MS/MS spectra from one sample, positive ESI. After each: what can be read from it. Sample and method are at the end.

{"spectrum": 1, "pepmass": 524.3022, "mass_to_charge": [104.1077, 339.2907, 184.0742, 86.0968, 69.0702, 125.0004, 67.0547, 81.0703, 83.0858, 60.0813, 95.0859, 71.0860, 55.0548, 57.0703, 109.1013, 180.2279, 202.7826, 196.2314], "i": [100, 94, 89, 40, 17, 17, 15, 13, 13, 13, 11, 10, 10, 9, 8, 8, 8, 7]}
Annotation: By mass alone: 109.1013 C8H13+, 95.0859 C7H11+, 86.0968 C5H12N+, 83.0858 C6H11+, 81.0703 C6H9+, 71.0860 C5H11+, 69.0702 C5H9+, 67.0547 C5H7+, 60.0813 C3H10N+, 57.0703 C4H9+, 55.0548 C4H7+. No confident formula. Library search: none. tR 496 s.

{"spectrum": 2, "pepmass": 450.3793, "charge_state": "1+", "mass_to_charge": [415.3413, 341.3050, 57.0338, 71.0856, 57.0702, 131.0703, 75.0441, 95.0854, 267.2684, 85.1011, 81.0699, 109.1012, 69.0702, 83.0858, 303.3318, 172.0149, 412.4433, 123.1176, 214.7818, 97.1012, 55.0545, 73.9320], "i": [100, 52, 41, 34, 34, 30, 29, 21, 14, 13, 10, 8, 7, 7, 5, 5, 5, 5, 5, 5, 5, 4], "ann": ["C24H47O5+", "C21H41O3+", "C3H5O+", "C5H11+", "C4H9+", "C6H11O3+", "C3H7O2+", "C7H11+", "", "C6H13+", "C6H9+", "C8H13+", "C5H9+", "C6H11+", "", "", "", "C9H15+", "", "C7H13+", "C4H7+", ""]}
Annotation: Tentatively 3-(2,3-Dihydroxypropoxy)-2-hydroxypropyl stearate, CCCCCCCCCCCCCCCCCC(=O)OCC(O)COCC(O)CO or a related isomer (C24H48O6, [M+NH4]+). Likely class: Glycerolipids. tR 541 s.
Candidates for C24H48O6 [M+NH4]+, with the chance of each: 3-(2,3-Dihydroxypropoxy)-2-hydroxypropyl stearate, CCCCCCCCCCCCCCCCCC(=O)OCC(O)COCC(O)CO: 54% | CCCCCCCCCCCCCCCCCC(=O)OC(CO)COCC(O)CO: 9% | CC(C)CCCCCCCCCCCCCCC(=O)OCC(O)COCC(O)CO: 5% | [2-(2,3-dihydroxypropoxy)-3-hydroxypropyl] octadecanoate, CCCCCCCCCCCCCCCCCC(=O)OCC(CO)OCC(O)CO: 3% | something else: 29%

{"spectrum": 3, "pepmass": 963.6456, "charge_state": "1+", "mass_to_charge": [341.3063, 482.3266, 464.3151, 62.0605, 310.3126, 57.0704, 71.0858, 95.0859, 421.2733, 155.0110, 83.0859, 216.0640, 85.1016, 98.9848, 57.0339, 55.0546, 742.2975, 69.0701, 500.7496, 97.1017, 290.9248, 198.0534, 71.0672, 109.1020, 114.0684, 199.8824, 123.8743, 84.0931], "i": [100, 66, 36, 32, 18, 17, 15, 9, 7, 6, 5, 5, 5, 4, 4, 4, 4, 4, 3, 3, 3, 3, 3, 3, 3, 3, 3, 3], "ann": ["", "C30H44NO4+", "", "C2H8NO+", "", "C4H9+", "C5H11+", "C7H11+", "", "C3H8O5P+", "C6H11+", "C5H15NO6P+", "C6H13+", "H4O4P+", "C3H5O+", "", "", "", "", "", "", "", "", "", "", "", "", ""]}
Annotation: Composition C46H97N2O14P2+; not identified further. Likely class: Glycerophospholipids. tR 492 s.

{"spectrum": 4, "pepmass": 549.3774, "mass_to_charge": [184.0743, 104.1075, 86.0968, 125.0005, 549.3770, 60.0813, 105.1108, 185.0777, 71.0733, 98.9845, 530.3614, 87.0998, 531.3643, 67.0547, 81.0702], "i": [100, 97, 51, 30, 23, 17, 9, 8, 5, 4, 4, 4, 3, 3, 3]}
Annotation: By mass alone: 104.1075 C5H14NO+, 86.0968 C5H12N+, 60.0813 C3H10N+. No confident formula. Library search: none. tR 473 s.

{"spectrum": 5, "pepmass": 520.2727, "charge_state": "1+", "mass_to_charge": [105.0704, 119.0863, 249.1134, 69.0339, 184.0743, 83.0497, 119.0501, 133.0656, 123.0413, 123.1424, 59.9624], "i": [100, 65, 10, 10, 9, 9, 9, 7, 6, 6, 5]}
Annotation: By mass alone: 105.0704 C8H9+, 83.0497 C5H7O+, 69.0339 C4H5O+. No confident formula. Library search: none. tR 494 s.

{"spectrum": 6, "pepmass": 542.5153, "charge_state": "1+", "mass_to_charge": [542.5150, 524.5046, 268.2639, 286.2740, 250.2529, 57.0702, 60.0446, 67.0544, 81.0700, 251.2371, 85.0287, 83.0853, 85.1012, 465.5658, 95.0856, 97.1007, 304.2865, 349.9869, 291.0400, 502.7194, 121.8781, 71.0854, 109.1010, 74.0600, 205.8071, 83.0488, 280.7921, 148.0478], "i": [100, 59, 48, 33, 25, 21, 18, 16, 14, 14, 11, 11, 9, 9, 8, 8, 8, 8, 8, 8, 7, 7, 7, 7, 6, 6, 6, 6], "ann": ["precursor", "C33H66NO3+", "C17H34NO+", "C17H36NO2+", "C17H32N+", "C4H9+", "C2H6NO+", "C5H7+", "C6H9+", "C17H31O+", "C4H5O2+", "C6H11+", "C6H13+", "", "C7H11+", "C7H13+", "", "", "", "", "", "C5H11+", "C8H13+", "C3H8NO+", "", "C5H7O+", "", ""]}
Annotation: Tentatively the lipid Cer 33:0;O3 (C33H67NO4, [M+H]+). tR 504 s.

{"spectrum": 7, "pepmass": 464.3160, "charge_state": "1+", "mass_to_charge": [464.3155, 292.3013, 310.3117, 446.3045, 84.0812, 81.0703, 55.0548, 95.0861, 98.9846, 69.0703, 67.0547, 56.0501, 70.0656, 83.0858, 155.0110, 58.0657, 173.0213, 109.1019, 390.2787, 142.0269, 82.0654, 62.0605, 79.0546, 57.0703, 97.1017, 98.0969, 96.0812, 198.0531], "i": [100, 74, 56, 39, 22, 16, 15, 13, 13, 13, 12, 9, 9, 8, 8, 7, 6, 5, 5, 5, 5, 3, 3, 3, 3, 3, 3, 2], "ann": ["precursor", "", "", "C23H45NO5P+", "C5H10N+", "C6H9+", "C4H7+", "C7H11+", "H4O4P+", "C5H9+", "C5H7+", "C3H6N+", "C4H8N+", "C6H11+", "C3H8O5P+", "C3H8N+", "C3H10O6P+", "C8H13+", "", "C2H9NO4P+", "C5H8N+", "C2H8NO+", "C6H7+", "C4H9+", "", "", "", ""]}
Annotation: C23H47NO6P+; most likely C23H46NO6P as [M+H]+. No structure assigned. Likely class: Glycerophospholipids. tR 472 s.
Candidates for C23H46NO6P [M+H]+, with the chance of each: CCCCCC=CCC=CCCCCCCCCNCCOP(=O)(O)OCC(O)CO (in silico): 13% | something else: 87%

{"spectrum": 8, "pepmass": 372.3489, "mass_to_charge": [372.3484, 88.0762, 74.0603, 56.0500, 326.3424, 57.0704, 66.0778], "i": [100, 43, 24, 15, 14, 14, 6], "ann": ["precursor", "C4H10NO+", "C3H8NO+", "C3H6N+", "C21H44NO+", "C4H9+", ""]}
Annotation: Best ion formula, uncertain: C22H46NO3+. A better scan would help confirm this. tR 482 s.
Candidates for C22H45NO3 [M+H]+, with the chance of each: 2-[2-hydroxyethyl(octadecyl)amino]acetic acid, CCCCCCCCCCCCCCCCCCN(CCO)CC(=O)O: 20% | something else: 80%

{"spectrum": 9, "pepmass": 546.3561, "charge_state": "1+", "mass_to_charge": [104.1075, 487.2823, 546.3560, 86.0969, 146.9825, 57.0704, 60.0813, 71.0733, 341.3056, 85.1016, 96.1301, 71.0859, 81.9975, 84.9817, 130.8706], "i": [100, 35, 28, 21, 10, 8, 6, 4, 4, 3, 3, 3, 2, 2, 2], "ann": ["C5H14NO+", "", "precursor", "C5H12N+", "C2H5NaO4P+", "C4H9+", "C3H10N+", "", "", "", "", "", "", "", ""]}
Annotation: C26H54NNaO7P+; most likely C26H54NO7P as [M+Na]+. No structure assigned. Likely class: Glycerophospholipids. tR 491 s.

{"spectrum": 10, "pepmass": 534.3925, "charge_state": "1+", "mass_to_charge": [534.3920, 104.1071, 86.0965, 125.0000, 184.0736, 60.0811, 181.0259, 71.0730, 98.9843, 240.0996, 341.1589, 484.0831, 95.0852, 286.9274, 79.0739, 83.0856, 57.0336, 56.0499], "i": [100, 91, 75, 50, 33, 19, 9, 9, 8, 6, 3, 2, 2, 2, 2, 2, 2, 2], "ann": ["precursor", "C5H14NO+", "C5H12N+", "C2H6O4P+", "C5H15NO4P+", "C3H10N+", "C5H10O5P+", "", "H4O4P+", "C8H19NO5P+", "", "", "", "", "", "", "", ""]}
Annotation: Tentatively the lipid LPC O-20:2 (C28H56NO6P, [M+H]+). tR 506 s.

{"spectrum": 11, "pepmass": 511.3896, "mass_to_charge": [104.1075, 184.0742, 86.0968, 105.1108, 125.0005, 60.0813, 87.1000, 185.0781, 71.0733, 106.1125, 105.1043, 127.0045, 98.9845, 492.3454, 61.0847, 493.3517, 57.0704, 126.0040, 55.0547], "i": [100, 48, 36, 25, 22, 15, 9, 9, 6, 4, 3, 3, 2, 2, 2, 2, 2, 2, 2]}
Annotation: By mass alone: 104.1075 C5H14NO+, 86.0968 C5H12N+, 60.0813 C3H10N+. No confident formula. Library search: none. tR 475 s.

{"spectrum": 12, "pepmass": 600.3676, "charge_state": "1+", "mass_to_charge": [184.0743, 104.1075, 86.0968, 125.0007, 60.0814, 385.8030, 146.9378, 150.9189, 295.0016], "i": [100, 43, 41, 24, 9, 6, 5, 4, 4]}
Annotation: By mass alone: 104.1075 C5H14NO+, 86.0968 C5H12N+, 60.0814 C3H10N+. No confident formula. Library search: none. tR 474 s.

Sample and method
Organism: Homo sapiens
Instrument: Q Exactive
Clinical group: cystic fibrosis
Treatment: before Trikafta
Data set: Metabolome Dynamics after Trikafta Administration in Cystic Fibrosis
Keywords: Cystic fibrosis, TRIKAFTA
